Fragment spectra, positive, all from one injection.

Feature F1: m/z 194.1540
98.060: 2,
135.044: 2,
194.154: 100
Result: Ion formula probably C12H20NO+. Retention time: 688 s. CE 30.

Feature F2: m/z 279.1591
149.023: 100 [C8H5O3+],
205.086: 2
Result: Tentatively Dibutyl phthalate, CCCCOC(=O)c1ccccc1C(=O)OCCCC or a related isomer (C16H22O4, [M+H]+). Likely class: Benzene and substituted derivatives. (p = 0.53). Retention time: 690 s. CE 30.
Candidates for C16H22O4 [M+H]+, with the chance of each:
- Dibutyl phthalate, CCCCOC(=O)c1ccccc1C(=O)OCCCC: 44%
- Diisobutyl phthalate, CC(C)COC(=O)c1ccccc1C(=O)OCC(C)C: 5%
- Octyl hydrogen phthalate, CCCCCCCCOC(=O)c1ccccc1C(=O)O: 5%
- not listed: 46%

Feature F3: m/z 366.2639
71.086: 6 [C5H11+],
88.112: 100 [C5H14N+],
213.157: 7
Result: Ion formula probably C21H36NO4+. (p = 0.90). Retention time: 688 s. CE 30.

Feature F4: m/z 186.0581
93.057: 1 [C6H7N+•],
106.065: 5 [C7H8N+ (CH4O2S lost)],
168.048: 2 [C8H10NOS+ (H2O lost)],
186.058: 100 [C8H12NO2S+ precursor]
Result: Ion formula probably C8H12NO2S+. This spectrum alone may not be enough to confirm it. (p = 0.82). Retention time: 688 s. CE 30.

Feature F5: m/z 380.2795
85.101: 14 [C6H13+],
102.128: 100 [C6H16N+],
214.138: 3
Result: Ion formula probably C22H38NO4+. (p = 0.81). Retention time: 689 s. CE 30.

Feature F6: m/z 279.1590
149.023: 100 [C8H5O3+],
205.086: 2
Result: Tentatively Dibutyl phthalate, CCCCOC(=O)c1ccccc1C(=O)OCCCC or a related isomer (C16H22O4, [M+H]+). Likely class: Benzene and substituted derivatives. (p = 0.57). Retention time: 688 s. CE 30.
Candidates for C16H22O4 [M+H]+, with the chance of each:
- Dibutyl phthalate, CCCCOC(=O)c1ccccc1C(=O)OCCCC: 44%
- Diisobutyl phthalate, CC(C)COC(=O)c1ccccc1C(=O)OCC(C)C: 6%
- Octyl hydrogen phthalate, CCCCCCCCOC(=O)c1ccccc1C(=O)O: 5%
- not listed: 45%

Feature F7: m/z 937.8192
71.086: 2 [C5H11+],
74.097: 2,
81.070: 2 [C6H9+],
83.086: 2 [C6H11+],
85.101: 1 [C6H13+],
93.070: 1 [C7H9+],
95.086: 4 [C7H11+],
97.101: 2 [C7H13+],
109.101: 2 [C8H13+],
121.101: 1 [C9H13+],
123.117: 1 [C9H15+],
135.117: 1 [C10H15+],
605.552: 2 [C39H73O4+],
625.518: 1 [C39H70NaO4+],
627.535: 2 [C41H71O4+],
631.565: 2,
633.576: 3,
653.548: 3 [C41H74NaO4+],
655.562: 4 [C41H76NaO4+],
937.819: 100 [C59H110NaO6+ precursor]
Result: C59H110NaO6+; most likely C59H110O6 as [M+Na]+. No structure assigned. Likely class: Glycerolipids. (p = 0.86). Retention time: 690 s. CE 30.

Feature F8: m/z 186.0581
93.057: 1 [C6H7N+•],
106.065: 6 [C7H8N+ (CH4O2S lost)],
168.048: 2 [C8H10NOS+ (H2O lost)],
186.058: 100 [C8H12NO2S+ precursor]
Result: Ion formula probably C8H12NO2S+. This spectrum alone may not be enough to confirm it. (p = 0.82). Retention time: 691 s. CE 30.

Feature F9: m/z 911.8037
71.086: 2 [C5H11+],
81.070: 2 [C6H9+],
83.085: 2 [C6H11+],
85.101: 2 [C6H13+],
95.086: 3 [C7H11+],
97.101: 2 [C7H13+],
109.101: 2 [C8H13+],
123.117: 1 [C9H15+],
227.938: 1,
227.966: 1,
579.536: 1,
605.550: 6 [C39H73O4+],
607.565: 2,
627.531: 6 [C39H72NaO4+],
629.546: 2,
633.583: 1 [C41H77O4+],
655.563: 1 [C41H76NaO4+],
911.803: 100 [C57H108NaO6+ precursor]
Result: C57H108NaO6+; most likely C57H108O6 as [M+Na]+. No structure assigned. Likely class: Glycerolipids. (p = 0.82). Retention time: 688 s. CE 30.

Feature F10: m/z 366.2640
71.086: 5 [C5H11+],
88.112: 100 [C5H14N+],
213.161: 4
Result: Ion formula probably C21H36NO4+. (p = 0.71). Retention time: 686 s. CE 30.

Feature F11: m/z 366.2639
71.086: 6 [C5H11+],
88.112: 100 [C5H14N+],
304.209: 1
Result: Ion formula probably C21H36NO4+. (p = 0.68). Retention time: 691 s. CE 30.

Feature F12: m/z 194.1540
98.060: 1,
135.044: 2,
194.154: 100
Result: Ion formula probably C12H20NO+. This scan alone may not settle the call. Retention time: 690 s. CE 30.

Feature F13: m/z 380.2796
85.101: 14 [C6H13+],
102.128: 100 [C6H16N+],
304.199: 1
Result: Ion formula probably C22H38NO4+. (p = 0.86). Retention time: 691 s. CE 30.

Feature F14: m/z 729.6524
81.069: 6 [C6H9+],
81.075: 1,
83.086: 1,
93.070: 1,
95.086: 2 [C7H11+],
105.070: 1,
107.085: 1,
109.101: 2 [C8H13+],
119.085: 1,
121.101: 1,
123.117: 1,
135.117: 2 [C10H15+],
147.117: 3 [C11H15+],
149.133: 1,
161.132: 3 [C12H17+],
175.149: 2 [C13H19+],
215.179: 1,
361.307: 36 [C22H42NaO2+],
369.351: 4 [C27H45+],
729.652: 100 [C49H86NaO2+ precursor]
Result: Tentatively the lipid CE 22:1 (C49H86O2, [M+Na]+). (p = 0.69). Retention time: 693 s. CE 30.

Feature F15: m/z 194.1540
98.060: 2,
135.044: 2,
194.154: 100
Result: Ion formula probably C12H20NO+. Retention time: 693 s. CE 30.

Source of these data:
Sample origin: Homo sapiens
Instrument: Thermo Q Exactive HF hybrid Orbitrap
Run details: material: iPSC-derived cardiomyocytes; time: 6 days; genotype: HADHA mutant; treatment: fatty acid supplementation; mass range: lowmz; method: reversed phase C18, positive mode
Data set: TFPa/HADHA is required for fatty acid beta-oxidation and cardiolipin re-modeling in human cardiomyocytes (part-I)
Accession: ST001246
